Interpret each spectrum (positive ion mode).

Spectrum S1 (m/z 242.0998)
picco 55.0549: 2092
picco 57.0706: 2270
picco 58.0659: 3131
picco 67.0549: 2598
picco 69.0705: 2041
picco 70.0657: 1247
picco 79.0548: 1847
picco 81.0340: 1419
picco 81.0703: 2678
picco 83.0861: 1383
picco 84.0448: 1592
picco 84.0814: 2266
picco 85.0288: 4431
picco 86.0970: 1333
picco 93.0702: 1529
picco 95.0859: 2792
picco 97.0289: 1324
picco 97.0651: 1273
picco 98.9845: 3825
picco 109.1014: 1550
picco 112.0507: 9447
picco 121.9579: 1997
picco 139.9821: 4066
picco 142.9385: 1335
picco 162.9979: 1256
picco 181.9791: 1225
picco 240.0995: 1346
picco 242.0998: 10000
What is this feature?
Tentative composition C9H17NNaO5+. This scan alone may not settle the call. Confidence 0.67. RT = 52 s.
Peaks: 55.0549 = C4H7+ (C5H10NNaO5 lost) | 57.0706 = C4H9+ (C5H8NNaO5 lost) | 58.0659 = C3H8N+ (C6H9NaO5 lost) | 67.0549 = C5H7+ (C4H10NNaO5 lost) | 69.0705 = C5H9+ (C4H8NNaO5 lost) | 70.0657 = C4H8N+ (C5H9NaO5 lost) | 79.0548 = C6H7+ (C3H10NNaO5 lost) | 81.0340 = C5H5O+ (C4H12NNaO4 lost) | 81.0703 = C6H9+ (C3H8NNaO5 lost) | 83.0861 = C6H11+ (C3H6NNaO5 lost) | 84.0448 = C4H6NO+ (C5H11NaO4 lost) | 84.0814 = C5H10N+ (C4H7NaO5 lost) | 85.0288 = C4H5O2+ (C5H12NNaO3 lost) | 86.0970 = C5H12N+ (C4H5NaO5 lost) | 93.0702 = C7H9+ (C2H8NNaO5 lost) | 95.0859 = C7H11+ (C2H6NNaO5 lost) | 97.0289 = C5H5O2+ (C4H12NNaO3 lost) | 97.0651 = C6H9O+ (C3H8NNaO4 lost) | 109.1014 = C8H13+ (CH4NNaO5 lost) | 242.0998 = C9H17NNaO5+ precursor
Candidates for C9H17NO5 [M+Na]+, with the chance of each: pantothenic acid, CC(C)(CO)C(O)C(=O)NCCC(=O)O, p=15% | not listed, p=85%

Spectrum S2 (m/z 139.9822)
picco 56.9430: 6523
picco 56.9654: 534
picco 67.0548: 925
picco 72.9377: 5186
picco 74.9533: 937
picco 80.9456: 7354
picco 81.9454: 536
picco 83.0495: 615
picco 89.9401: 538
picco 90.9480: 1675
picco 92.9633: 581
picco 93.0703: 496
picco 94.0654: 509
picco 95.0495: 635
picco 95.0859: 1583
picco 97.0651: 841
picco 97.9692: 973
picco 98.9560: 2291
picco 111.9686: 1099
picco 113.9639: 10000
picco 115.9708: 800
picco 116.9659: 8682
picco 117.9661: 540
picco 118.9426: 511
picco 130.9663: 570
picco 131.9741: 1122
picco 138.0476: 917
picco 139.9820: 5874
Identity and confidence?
Likely inorganic or metal-containing ion. Confidence 0.80. RT = 56 s

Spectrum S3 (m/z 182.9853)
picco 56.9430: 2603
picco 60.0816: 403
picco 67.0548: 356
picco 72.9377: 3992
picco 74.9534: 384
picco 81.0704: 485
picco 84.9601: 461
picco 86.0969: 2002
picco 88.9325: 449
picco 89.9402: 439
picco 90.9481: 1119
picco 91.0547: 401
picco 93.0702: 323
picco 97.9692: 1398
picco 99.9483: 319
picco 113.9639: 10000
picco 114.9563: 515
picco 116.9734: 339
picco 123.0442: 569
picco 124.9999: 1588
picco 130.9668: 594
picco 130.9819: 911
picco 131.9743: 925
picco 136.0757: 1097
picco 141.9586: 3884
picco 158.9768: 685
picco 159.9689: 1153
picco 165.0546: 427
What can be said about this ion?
Likely inorganic or metal-containing ion. Confidence 0.80. RT = 56 s

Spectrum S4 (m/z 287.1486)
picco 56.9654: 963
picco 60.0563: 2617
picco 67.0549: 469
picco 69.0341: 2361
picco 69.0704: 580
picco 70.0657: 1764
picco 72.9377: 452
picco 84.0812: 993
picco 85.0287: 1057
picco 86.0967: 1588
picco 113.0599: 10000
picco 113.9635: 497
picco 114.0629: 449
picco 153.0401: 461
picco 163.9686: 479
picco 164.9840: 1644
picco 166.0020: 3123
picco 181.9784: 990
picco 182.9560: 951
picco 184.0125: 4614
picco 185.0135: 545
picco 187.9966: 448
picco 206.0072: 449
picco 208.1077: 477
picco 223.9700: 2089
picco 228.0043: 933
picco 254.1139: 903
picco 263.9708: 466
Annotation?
Fragments with one fitting formula: 86.0967 C5H12N+, 85.0287 C4H5O2+, 84.0812 C5H10N+, 70.0657 C4H8N+, 69.0704 C5H9+, 69.0341 C4H5O+. Possible markers: 86.0967 (leucine or isoleucine immonium), 70.0657 (proline immonium). RT = 56 s

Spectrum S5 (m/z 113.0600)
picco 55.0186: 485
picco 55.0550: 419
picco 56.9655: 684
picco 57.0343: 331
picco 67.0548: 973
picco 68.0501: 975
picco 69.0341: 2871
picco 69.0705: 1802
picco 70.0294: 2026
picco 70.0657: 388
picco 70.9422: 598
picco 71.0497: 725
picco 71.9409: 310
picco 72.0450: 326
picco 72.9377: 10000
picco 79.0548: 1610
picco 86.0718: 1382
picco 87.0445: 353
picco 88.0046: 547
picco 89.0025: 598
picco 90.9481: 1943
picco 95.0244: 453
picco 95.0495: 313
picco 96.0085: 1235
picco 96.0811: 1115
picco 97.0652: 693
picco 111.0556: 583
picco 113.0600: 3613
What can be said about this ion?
Composition C6H9O2+; not identified further. Possibly formed in the source. RT = 55 s

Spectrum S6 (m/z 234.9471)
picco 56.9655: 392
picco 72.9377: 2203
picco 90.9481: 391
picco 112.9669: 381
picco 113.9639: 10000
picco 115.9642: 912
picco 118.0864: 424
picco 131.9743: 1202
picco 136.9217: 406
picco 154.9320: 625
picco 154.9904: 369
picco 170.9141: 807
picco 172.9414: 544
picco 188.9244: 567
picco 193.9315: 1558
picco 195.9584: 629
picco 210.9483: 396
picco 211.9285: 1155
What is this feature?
Likely inorganic or metal-containing ion. Confidence 0.80. RT = 56 s

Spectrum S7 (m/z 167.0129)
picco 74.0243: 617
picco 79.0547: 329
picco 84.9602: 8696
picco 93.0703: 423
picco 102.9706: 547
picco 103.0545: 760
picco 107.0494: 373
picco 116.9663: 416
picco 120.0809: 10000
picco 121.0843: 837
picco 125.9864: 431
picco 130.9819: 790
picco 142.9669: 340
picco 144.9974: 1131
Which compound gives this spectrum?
Likely inorganic or metal-containing ion. This scan alone may not settle the call. Confidence 0.78. RT = 55 s

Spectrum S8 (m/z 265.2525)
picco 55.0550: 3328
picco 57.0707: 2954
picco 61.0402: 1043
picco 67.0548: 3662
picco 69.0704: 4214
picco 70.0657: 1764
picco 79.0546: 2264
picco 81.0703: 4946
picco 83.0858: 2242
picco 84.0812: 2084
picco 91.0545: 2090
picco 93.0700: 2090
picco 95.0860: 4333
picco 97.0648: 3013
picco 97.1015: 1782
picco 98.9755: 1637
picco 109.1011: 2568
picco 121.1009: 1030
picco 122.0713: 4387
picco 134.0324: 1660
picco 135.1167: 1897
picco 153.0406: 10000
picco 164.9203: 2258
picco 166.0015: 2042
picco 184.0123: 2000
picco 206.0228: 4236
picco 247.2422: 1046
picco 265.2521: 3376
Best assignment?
Mass differences fit H2O to 247.2422. Fragments with one fitting formula: 135.1167 C10H15+, 121.1009 C9H13+, 109.1011 C8H13+, 97.1015 C7H13+, 95.0860 C7H11+, 93.0700 C7H9+, 83.0858 C6H11+, 81.0703 C6H9+, 79.0546 C6H7+, 69.0704 C5H9+, 67.0548 C5H7+, 57.0707 C4H9+, 55.0550 C4H7+. RT = 53 s

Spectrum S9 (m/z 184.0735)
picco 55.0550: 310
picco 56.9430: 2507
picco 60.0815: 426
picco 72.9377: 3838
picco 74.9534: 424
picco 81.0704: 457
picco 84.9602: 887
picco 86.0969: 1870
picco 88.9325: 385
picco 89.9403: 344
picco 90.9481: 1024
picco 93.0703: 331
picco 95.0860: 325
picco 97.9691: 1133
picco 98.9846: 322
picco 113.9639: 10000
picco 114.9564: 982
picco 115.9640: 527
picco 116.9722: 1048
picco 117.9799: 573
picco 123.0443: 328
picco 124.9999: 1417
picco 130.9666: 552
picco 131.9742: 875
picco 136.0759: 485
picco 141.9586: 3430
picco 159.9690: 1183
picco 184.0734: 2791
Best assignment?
Tentative composition C5H15NO4P+. This scan alone may not settle the call. Much of the strong signal is not assigned to this ion. RT = 58 s

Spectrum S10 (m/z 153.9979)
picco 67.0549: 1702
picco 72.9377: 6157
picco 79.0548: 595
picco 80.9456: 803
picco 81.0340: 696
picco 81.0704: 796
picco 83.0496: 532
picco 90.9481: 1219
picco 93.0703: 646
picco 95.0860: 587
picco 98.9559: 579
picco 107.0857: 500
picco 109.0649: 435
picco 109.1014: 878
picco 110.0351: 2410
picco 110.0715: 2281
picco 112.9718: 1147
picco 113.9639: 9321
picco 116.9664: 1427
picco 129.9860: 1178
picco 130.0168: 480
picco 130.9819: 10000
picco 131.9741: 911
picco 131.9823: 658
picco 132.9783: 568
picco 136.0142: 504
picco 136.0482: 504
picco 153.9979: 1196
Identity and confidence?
Likely inorganic or metal-containing ion. This scan alone may not settle the call. Confidence 0.78. RT = 55 s

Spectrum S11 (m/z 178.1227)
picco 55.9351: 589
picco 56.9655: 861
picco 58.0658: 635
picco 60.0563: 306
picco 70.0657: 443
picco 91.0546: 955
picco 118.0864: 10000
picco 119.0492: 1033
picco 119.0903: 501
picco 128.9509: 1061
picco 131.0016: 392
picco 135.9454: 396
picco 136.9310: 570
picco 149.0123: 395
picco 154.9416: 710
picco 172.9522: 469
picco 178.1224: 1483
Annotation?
Tentative composition C11H16NO+. Possibly formed in the source. Much of the strong signal is not assigned to this ion. RT = 55 s

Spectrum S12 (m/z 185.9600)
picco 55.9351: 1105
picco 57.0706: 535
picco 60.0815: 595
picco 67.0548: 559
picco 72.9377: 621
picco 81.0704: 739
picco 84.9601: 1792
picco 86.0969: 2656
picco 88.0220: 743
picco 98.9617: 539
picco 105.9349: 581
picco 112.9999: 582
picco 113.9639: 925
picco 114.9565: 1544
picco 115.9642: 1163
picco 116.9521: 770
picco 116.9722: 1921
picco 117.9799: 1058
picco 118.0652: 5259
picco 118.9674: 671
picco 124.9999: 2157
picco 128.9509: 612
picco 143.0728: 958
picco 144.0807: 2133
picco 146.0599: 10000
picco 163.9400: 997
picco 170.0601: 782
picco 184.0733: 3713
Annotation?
Not annotated. RT = 55 s

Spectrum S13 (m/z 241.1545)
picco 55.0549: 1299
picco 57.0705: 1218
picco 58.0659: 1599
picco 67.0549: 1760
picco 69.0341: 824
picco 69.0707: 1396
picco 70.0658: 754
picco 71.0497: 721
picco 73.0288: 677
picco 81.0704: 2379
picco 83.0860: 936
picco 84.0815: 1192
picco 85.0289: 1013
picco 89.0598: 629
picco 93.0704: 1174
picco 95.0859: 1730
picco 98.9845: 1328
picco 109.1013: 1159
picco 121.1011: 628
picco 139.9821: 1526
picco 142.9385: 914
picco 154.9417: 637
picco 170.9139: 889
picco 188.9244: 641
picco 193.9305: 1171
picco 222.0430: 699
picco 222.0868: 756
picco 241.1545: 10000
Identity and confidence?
Tentative composition C12H21N2O3+. This spectrum alone may not be enough to confirm it. Confidence 0.72. RT = 54 s.
Peaks: 55.0549 = C4H7+ (C8H14N2O3 lost) | 57.0705 = C4H9+ (C8H12N2O3 lost) | 58.0659 = C3H8N+ (C9H13NO3 lost) | 67.0549 = C5H7+ (C7H14N2O3 lost) | 69.0341 = C4H5O+ (C8H16N2O2 lost) | 69.0707 = C5H9+ (C7H12N2O3 lost) | 70.0658 = C4H8N+ (C8H13NO3 lost) | 71.0497 = C4H7O+ (C8H14N2O2 lost) | 73.0288 = C3H5O2+ (C9H16N2O lost) | 81.0704 = C6H9+ (C6H12N2O3 lost) | 83.0860 = C6H11+ (C6H10N2O3 lost) | 84.0815 = C5H10N+ (C7H11NO3 lost) | 85.0289 = C4H5O2+ (C8H16N2O lost) | 93.0704 = C7H9+ (C5H12N2O3 lost) | 95.0859 = C7H11+ (C5H10N2O3 lost) | 109.1013 = C8H13+ (C4H8N2O3 lost) | 121.1011 = C9H13+ (C3H8N2O3 lost) | 241.1545 = C12H21N2O3+ precursor

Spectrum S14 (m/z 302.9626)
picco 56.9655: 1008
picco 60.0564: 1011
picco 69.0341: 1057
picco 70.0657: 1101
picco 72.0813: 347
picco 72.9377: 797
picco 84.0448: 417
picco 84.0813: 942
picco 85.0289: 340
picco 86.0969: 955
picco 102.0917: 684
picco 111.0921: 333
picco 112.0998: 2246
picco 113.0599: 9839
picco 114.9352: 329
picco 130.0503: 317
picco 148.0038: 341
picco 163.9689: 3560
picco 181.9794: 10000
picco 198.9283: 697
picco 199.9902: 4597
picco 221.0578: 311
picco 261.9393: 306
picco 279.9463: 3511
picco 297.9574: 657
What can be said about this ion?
Fragments with one fitting formula: 102.0917 C5H12NO+, 86.0969 C5H12N+, 84.0813 C5H10N+, 70.0657 C4H8N+, 69.0341 C4H5O+. RT = 52 s

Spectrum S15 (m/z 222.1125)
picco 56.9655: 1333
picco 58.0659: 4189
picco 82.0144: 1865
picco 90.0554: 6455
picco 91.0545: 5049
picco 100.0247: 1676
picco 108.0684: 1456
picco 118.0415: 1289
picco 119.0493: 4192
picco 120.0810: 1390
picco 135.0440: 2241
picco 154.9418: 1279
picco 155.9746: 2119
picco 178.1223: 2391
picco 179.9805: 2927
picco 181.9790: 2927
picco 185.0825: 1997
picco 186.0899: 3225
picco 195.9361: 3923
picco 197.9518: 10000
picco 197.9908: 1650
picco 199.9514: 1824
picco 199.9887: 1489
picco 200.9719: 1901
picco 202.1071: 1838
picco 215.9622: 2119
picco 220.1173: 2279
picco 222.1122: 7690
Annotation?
Tentative composition C12H16NO3+. This scan alone may not settle the call. RT = 51 s

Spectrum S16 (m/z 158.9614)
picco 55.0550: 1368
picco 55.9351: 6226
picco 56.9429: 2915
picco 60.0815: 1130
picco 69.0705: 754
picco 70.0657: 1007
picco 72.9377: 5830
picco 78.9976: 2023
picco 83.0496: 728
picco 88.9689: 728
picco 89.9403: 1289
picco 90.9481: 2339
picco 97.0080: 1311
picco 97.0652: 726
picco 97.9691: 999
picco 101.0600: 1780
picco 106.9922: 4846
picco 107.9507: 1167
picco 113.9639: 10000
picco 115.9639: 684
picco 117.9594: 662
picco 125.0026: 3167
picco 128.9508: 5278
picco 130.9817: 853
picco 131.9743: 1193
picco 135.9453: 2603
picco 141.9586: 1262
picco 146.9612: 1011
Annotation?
Likely inorganic or metal-containing ion. Confidence 0.80. RT = 54 s

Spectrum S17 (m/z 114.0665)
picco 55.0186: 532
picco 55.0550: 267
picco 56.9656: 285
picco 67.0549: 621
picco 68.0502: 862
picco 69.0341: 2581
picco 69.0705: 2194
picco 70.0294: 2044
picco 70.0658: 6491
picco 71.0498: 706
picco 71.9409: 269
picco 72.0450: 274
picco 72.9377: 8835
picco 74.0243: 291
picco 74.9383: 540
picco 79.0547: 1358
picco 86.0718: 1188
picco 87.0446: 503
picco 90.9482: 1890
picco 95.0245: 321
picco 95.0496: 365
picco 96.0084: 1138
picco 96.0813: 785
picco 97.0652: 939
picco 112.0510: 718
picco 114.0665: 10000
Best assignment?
Tentative composition C4H8N3O+. This scan alone may not settle the call. RT = 53 s

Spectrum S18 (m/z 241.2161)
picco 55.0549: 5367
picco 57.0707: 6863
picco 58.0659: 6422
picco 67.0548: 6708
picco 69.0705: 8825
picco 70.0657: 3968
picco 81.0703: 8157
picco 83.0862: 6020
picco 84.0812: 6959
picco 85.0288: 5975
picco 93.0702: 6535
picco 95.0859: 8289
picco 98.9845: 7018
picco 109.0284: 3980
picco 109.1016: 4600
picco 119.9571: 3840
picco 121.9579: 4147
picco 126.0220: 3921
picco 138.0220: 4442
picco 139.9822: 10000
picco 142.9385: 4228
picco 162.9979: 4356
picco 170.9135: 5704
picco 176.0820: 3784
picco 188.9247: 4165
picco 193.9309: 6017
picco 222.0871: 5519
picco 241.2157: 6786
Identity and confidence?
Fragments with one fitting formula: 109.1016 C8H13+, 95.0859 C7H11+, 85.0288 C4H5O2+, 83.0862 C6H11+, 81.0703 C6H9+, 69.0705 C5H9+, 67.0548 C5H7+, 57.0707 C4H9+, 55.0549 C4H7+. RT = 56 s

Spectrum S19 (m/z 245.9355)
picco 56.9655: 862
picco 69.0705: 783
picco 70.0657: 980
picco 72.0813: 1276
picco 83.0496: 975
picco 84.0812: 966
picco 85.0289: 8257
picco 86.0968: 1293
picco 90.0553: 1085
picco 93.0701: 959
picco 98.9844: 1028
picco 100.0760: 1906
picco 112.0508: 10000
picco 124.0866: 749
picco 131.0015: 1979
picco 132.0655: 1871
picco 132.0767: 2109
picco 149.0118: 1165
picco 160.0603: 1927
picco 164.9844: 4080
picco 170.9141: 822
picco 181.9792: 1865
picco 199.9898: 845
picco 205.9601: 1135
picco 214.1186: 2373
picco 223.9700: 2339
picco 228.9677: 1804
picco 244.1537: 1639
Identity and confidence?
Unassigned. RT = 53 s

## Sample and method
Sample origin: Mus musculus
MS platform: Q Exactive
Study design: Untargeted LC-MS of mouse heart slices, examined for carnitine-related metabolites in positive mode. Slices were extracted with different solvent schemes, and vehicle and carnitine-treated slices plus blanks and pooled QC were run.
Method: C8 column, positive mode, Q Exactive
Latitude and longitude as deposited: 35.19 N, 97.44 W
Material: heart slices
Extract: methanol-water (1:1)
Study: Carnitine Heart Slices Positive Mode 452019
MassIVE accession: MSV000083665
